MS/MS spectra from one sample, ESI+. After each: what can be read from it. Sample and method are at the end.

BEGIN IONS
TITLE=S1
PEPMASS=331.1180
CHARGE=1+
67.055 40 C5H7+
69.034 32 C4H5O+
69.071 26 C5H9+
79.055 27 C6H7+
81.071 61 C6H9+
93.071 54 C7H9+
95.086 84 C7H11+
98.985 72
107.050 29 C7H7O+
107.086 39 C8H11+
109.102 28 C8H13+
121.102 42 C9H13+
125.097 21 C8H13O+
135.118 33 C10H15+ loss of C8H4O6
137.060 25 C8H9O2+ loss of C10H10O4
141.092 34 C8H13O2+ loss of C10H6O4
247.058 26
277.217 100
295.226 50
313.108 29 C18H17O5+ loss of H2O
313.233 27
331.118 99 C18H19O6+ (precursor)
END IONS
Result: Best ion formula, uncertain: C18H19O6+. Another ion of the same compound would help confirm this. Estimated probability 0.69. tR 12.9 min.

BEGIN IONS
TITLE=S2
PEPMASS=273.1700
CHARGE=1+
55.055 35 C4H7+
67.055 54 C5H7+
79.055 38 C6H7+ loss of C8H18O5
81.071 57 C6H9+ loss of C8H16O5
85.029 35 C4H5O2+ loss of C10H20O3
91.055 45 C7H7+ loss of C7H18O5
93.071 58 C7H9+ loss of C7H16O5
95.086 95 C7H11+ loss of C7H14O5
105.071 41 C8H9+ loss of C6H16O5
107.050 43 C7H7O+ loss of C7H18O4
107.086 37 C8H11+ loss of C6H14O5
117.071 36 C9H9+ loss of C5H16O5
121.065 60 C8H9O+ loss of C6H16O4
131.086 45 C10H11+ loss of C4H14O5
133.065 75 C9H9O+ loss of C5H16O4
143.086 49 C11H11+ loss of C3H14O5
145.102 67 C11H13+ loss of C3H12O5
149.060 38 C9H9O2+ loss of C5H16O3
185.082 52 C9H13O4+ loss of C5H12O
213.092 31
237.148 100
255.159 55 C14H23O4+ loss of H2O
END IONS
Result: The ion is C14H25O5+. Estimated probability 0.99. tR 12.9 min.

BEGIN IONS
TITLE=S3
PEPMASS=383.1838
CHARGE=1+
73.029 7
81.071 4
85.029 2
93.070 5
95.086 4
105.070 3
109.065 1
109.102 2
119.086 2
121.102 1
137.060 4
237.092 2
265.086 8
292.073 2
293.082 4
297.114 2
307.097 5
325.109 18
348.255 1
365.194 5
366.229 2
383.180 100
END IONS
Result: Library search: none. No formula scored well. Small ions: 121.102 C9H13+, 119.086 C9H11+, 109.102 C8H13+, 109.065 C7H9O+, 105.070 C8H9+, 95.086 C7H11+, 93.070 C7H9+, 85.029 C4H5O2+, 81.071 C6H9+, 73.029 C3H5O2+. tR 12.9 min.

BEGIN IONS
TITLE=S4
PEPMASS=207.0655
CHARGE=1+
84.960 78
91.055 25 C7H7+ loss of C4H4O4
102.971 35
105.071 10 C8H9+ loss of C3H2O4
119.050 30 C8H7O+ loss of C3H4O3
120.981 34
121.065 10 C8H9O+ loss of C3H2O3
136.052 11 C8H8O2+•
138.992 8
143.997 38
145.065 7 C10H9O+ loss of CH2O3
147.045 34 C9H7O2+ loss of C2H4O2
147.117 9
149.024 15 C8H5O3+ loss of C3H6O
149.060 10 C9H9O2+ loss of C2H2O2
149.097 9
151.076 15 C9H11O2+ loss of C2O2
164.047 38 C9H8O3+•
179.071 32 C10H11O3+ loss of CO
190.087 15
192.042 15 C10H8O4+•
207.065 100 C11H11O4+ (precursor)
END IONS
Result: The ion is C11H11O4+. Estimated probability 0.98. tR 12.9 min.

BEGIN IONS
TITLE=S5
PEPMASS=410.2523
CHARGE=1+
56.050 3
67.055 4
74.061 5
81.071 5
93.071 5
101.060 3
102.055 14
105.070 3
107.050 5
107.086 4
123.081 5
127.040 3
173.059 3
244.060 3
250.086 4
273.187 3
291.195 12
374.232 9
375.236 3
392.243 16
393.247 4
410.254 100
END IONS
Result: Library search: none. Tentative formulas, best first: C20H37NNaO6+ (76% of fragment height). Losses from the precursor: H2O to 392.243, 2 H2O to 374.232. Small ions: 127.040 C6H7O3+, 123.081 C8H11O+, 107.086 C8H11+, 107.050 C7H7O+, 105.070 C8H9+, 102.055 C4H8NO2+, 101.060 C5H9O2+, 93.071 C7H9+, 81.071 C6H9+, 74.061 C3H8NO+, 67.055 C5H7+. tR 12.9 min.

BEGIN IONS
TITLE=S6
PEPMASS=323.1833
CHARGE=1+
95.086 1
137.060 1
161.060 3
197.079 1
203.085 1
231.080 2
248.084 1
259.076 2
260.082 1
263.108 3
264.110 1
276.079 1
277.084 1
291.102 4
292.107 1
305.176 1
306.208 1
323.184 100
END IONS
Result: Best ion formula, uncertain: C16H28NaO5+. Another ion of the same compound would help confirm this. tR 12.8 min.

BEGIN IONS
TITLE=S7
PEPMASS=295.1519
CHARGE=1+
67.055 5 C5H7+
69.071 4 C5H9+
79.055 3 C6H7+
81.071 5 C6H9+
88.076 4
91.055 3 C7H7+
93.071 4 C7H9+
95.086 5 C7H11+
97.065 2 C6H9O+ loss of C8H15NaO4
105.071 4 C8H9+ loss of C6H15NaO5
107.086 4 C8H11+ loss of C6H13NaO5
109.029 2 C6H5O2+ loss of C8H19NaO3
109.065 2 C7H9O+ loss of C7H15NaO4
109.102 6 C8H13+ loss of C6H11NaO5
121.102 5 C9H13+ loss of C5H11NaO5
135.117 3 C10H15+ loss of C4H9NaO5
141.053 2 C5H10NaO3+ loss of C9H14O2
147.117 2 C11H15+ loss of C3H9NaO5
184.020 3
251.162 7 C13H24NaO3+ loss of CO2
277.217 8
295.153 100 C14H24NaO5+ (precursor)
END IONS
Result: The ion is C14H24NaO5+. Another ion of the same compound would help confirm this. Estimated probability 0.96. tR 12.8 min.

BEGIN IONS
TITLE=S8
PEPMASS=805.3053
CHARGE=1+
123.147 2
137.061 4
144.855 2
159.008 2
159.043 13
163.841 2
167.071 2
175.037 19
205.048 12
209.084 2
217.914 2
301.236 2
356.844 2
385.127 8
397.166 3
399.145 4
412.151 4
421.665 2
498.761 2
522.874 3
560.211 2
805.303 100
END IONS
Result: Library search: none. No formula scored well. Small ions: 167.071 C9H11O3+, 137.061 C8H9O2+. tR 12.9 min.

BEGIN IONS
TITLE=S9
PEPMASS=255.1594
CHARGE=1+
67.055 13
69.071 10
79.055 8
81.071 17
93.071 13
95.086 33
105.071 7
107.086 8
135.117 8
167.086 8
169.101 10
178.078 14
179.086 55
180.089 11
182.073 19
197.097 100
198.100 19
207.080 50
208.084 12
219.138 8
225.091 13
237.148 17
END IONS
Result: The ion is C14H23O4+. Another ion of the same compound would help confirm this. tR 12.9 min.

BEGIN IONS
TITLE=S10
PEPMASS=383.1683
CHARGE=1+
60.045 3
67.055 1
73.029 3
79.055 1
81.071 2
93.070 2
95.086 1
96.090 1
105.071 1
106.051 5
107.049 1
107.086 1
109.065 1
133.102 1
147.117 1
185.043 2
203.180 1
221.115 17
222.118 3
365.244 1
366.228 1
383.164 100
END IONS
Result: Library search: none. No formula scored well. Losses from the precursor: C6H10O5 to 221.115. Small ions: 133.102 C10H13+, 109.065 C7H9O+, 107.086 C8H11+, 106.051 C3H8NO3+, 105.071 C8H9+, 95.086 C7H11+, 93.070 C7H9+, 81.071 C6H9+, 79.055 C6H7+, 73.029 C3H5O2+, 67.055 C5H7+, 60.045 C2H6NO+. tR 12.8 min.

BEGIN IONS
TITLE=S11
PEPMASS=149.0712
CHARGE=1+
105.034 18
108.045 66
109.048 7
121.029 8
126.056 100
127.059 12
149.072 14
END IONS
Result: Best ion formula, uncertain: C8H9N2O+. tR 12.9 min.

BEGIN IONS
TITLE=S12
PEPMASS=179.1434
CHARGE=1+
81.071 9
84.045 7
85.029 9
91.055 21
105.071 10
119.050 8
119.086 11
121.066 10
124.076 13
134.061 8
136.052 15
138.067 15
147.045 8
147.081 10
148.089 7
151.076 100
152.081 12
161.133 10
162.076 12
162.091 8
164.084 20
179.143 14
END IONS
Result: The ion is C12H19O+. Much of the strong signal is not assigned to this ion. tR 12.9 min.

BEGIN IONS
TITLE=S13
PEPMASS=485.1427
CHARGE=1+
81.071 6 C6H9+
93.070 7 C7H9+
95.086 4 C7H11+
97.029 5 C5H5O2+
102.092 24
107.050 99 C7H7O+
107.086 8 C8H11+
108.053 4
109.029 6 C6H5O2+
111.081 15 C7H11O+
121.102 5 C9H13+
127.039 9 C6H7O3+
129.031 8 C7H6NaO+
137.060 4 C8H9O2+
140.069 51
203.180 9 C15H23+
219.175 63 C15H23O+
237.184 6
305.177 4
323.182 7
467.222 5
485.142 100 C23H26NaO10+ (precursor)
END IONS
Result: Best ion formula, uncertain: C23H26NaO10+. Another ion of the same compound would help confirm this. Estimated probability 0.78. tR 13.0 min.

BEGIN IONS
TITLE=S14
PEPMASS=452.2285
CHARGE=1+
69.071 18 C5H9+
73.066 6 C4H9O+
85.029 19 C4H5O2+
93.070 8 C7H9+
95.086 28 C7H11+
98.097 9
105.070 17 C8H9+
107.050 8 C7H7O+
109.102 15 C8H13+
121.065 22 C8H9O+
133.101 7 C10H13+
137.060 25 C8H9O2+
151.076 19 C9H11O2+
151.149 42 C11H19+
169.159 46 C11H21O+
187.170 17 C11H23O2+
245.118 100 C15H17O3+
246.121 9
351.215 15
390.261 7
434.251 17
435.252 7
END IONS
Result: Ion C23H34NO8+, likely [M+NH4]+ of C23H30O8; structure open. Estimated probability 0.82. tR 12.9 min.

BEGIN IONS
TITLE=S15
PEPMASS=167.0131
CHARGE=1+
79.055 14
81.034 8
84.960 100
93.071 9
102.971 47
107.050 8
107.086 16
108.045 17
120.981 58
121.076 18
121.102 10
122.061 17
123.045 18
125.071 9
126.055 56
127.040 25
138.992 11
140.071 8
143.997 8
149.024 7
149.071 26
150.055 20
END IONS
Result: Probably not a sample metabolite as such: calcium adduct ion, CaC5H7N2O2+. Estimated probability 0.65. tR 13.0 min.

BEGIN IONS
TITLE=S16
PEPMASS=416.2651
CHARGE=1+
60.045 28 C2H6NO+
67.055 7 C5H7+
79.055 6 C6H7+
81.071 7 C6H9+
88.040 7 C3H6NO2+
93.071 7 C7H9+
95.086 6 C7H11+
105.071 5 C8H9+
106.051 45 C3H8NO3+
107.086 7 C8H11+
119.086 5 C9H11+
121.102 6 C9H13+
167.071 10 C9H11O3+
181.050 100 C9H9O4+
275.201 14 C18H27O2+ loss of C3H11NO5
293.212 6
362.233 5
380.244 23 C21H34NO5+ loss of 2 H2O
381.248 8
398.253 12
399.145 5
399.259 6
END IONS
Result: Ion C21H38NO7+, likely [M+H]+ of C21H37NO7; structure open. Estimated probability 0.88. tR 12.9 min.

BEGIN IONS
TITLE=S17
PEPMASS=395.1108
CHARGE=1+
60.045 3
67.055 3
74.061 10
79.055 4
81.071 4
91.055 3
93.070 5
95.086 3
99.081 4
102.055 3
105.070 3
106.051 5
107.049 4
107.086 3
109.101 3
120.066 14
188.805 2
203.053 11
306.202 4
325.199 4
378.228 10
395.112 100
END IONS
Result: Best ion formula, uncertain: C20H20NaO7+. This scan alone may not settle the call. tR 13.0 min.

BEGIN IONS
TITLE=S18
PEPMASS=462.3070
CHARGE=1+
81.071 23 C6H9+
93.071 16 C7H9+
95.086 22 C7H11+
107.050 73 C7H7O+
107.086 20 C8H11+
109.102 15 C8H13+
125.097 20 C8H13O+
127.112 21 C8H15O+
133.101 21 C10H13+
135.117 23 C10H15+
137.060 17 C8H9O2+
143.107 28 C8H15O2+
145.101 16 C11H13+
161.133 28 C12H17+
179.107 25 C11H15O2+
201.165 31 C15H21+
219.175 100 C15H23O+
237.186 80 C15H25O2+
238.189 15
259.098 17
381.246 17
462.308 100 C23H44NO8+ (precursor)
END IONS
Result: Best ion formula, uncertain: C23H44NO8+. The call may need more than this one scan. Estimated probability 0.65. tR 12.9 min.

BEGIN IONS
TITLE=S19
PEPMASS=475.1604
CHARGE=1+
135.044 6 C8H7O2+
137.060 5 C8H9O2+
151.039 92 C8H7O3+
152.043 7
153.055 8 C8H9O3+
161.060 6 C10H9O2+
167.071 8 C9H11O3+
175.076 6 C11H11O2+
177.055 5 C10H9O3+
178.063 20 C10H10O3+•
179.070 6
191.071 6 C11H11O3+
195.066 13 C10H11O4+
196.073 7
221.081 6 C12H13O4+
236.069 14 C12H12O5+•
247.061 10 C13H11O5+
251.092 56 C13H15O5+
252.096 8
279.087 100 C14H15O6+ loss of C10H12O4
280.091 16
475.158 14 C24H27O10+ (precursor)
END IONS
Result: Best ion formula, uncertain: C24H27O10+. Estimated probability 0.82. tR 12.8 min.

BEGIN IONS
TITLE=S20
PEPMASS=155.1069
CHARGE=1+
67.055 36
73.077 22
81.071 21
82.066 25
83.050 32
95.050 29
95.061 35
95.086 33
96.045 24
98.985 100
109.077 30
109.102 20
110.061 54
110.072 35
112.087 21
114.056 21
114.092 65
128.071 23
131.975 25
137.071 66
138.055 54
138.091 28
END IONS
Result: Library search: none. No formula scored well. Losses from the precursor: CH2O2 to 109.102, C2H4O2 to 95.086. Small ions: 114.092 C6H12NO+, 112.087 C5H10N3+, 110.072 C5H8N3+, 110.061 C6H8NO+, 109.102 C8H13+, 109.077 C6H9N2+, 96.045 C5H6NO+, 95.086 C7H11+, 95.061 C5H7N2+, 95.050 C6H7O+, 83.050 C5H7O+, 82.066 C5H8N+, 81.071 C6H9+. tR 12.9 min.

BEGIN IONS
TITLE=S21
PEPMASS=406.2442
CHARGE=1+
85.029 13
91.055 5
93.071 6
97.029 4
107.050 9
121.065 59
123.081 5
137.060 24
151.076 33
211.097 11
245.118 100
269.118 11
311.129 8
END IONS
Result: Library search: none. Tentative formulas, best first: C19H36NO8+ (62% of fragment height). The first would be C19H32O8 as [M+NH4]+. Assuming C19H36NO8+: main product ions: 211.097 C11H15O4+, 151.076 C9H11O2+, 137.060 C8H9O2+, 123.081 C8H11O+, 121.065 C8H9O+, 107.050 C7H7O+, 97.029 C5H5O2+, 93.071 C7H9+, 91.055 C7H7+, 85.029 C4H5O2+. tR 12.9 min.

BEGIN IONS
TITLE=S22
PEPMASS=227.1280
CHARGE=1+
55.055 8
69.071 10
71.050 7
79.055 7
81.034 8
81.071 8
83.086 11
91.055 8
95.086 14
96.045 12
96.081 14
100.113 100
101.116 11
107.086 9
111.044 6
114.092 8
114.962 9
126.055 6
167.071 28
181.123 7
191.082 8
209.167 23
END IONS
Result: Ion C12H19O4+, likely [M+H]+ of C12H18O4; structure open. tR 12.8 min.

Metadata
Organism: Cyrtopodium glutiniferum
Acquired on: Q Exactive Plus
Preparation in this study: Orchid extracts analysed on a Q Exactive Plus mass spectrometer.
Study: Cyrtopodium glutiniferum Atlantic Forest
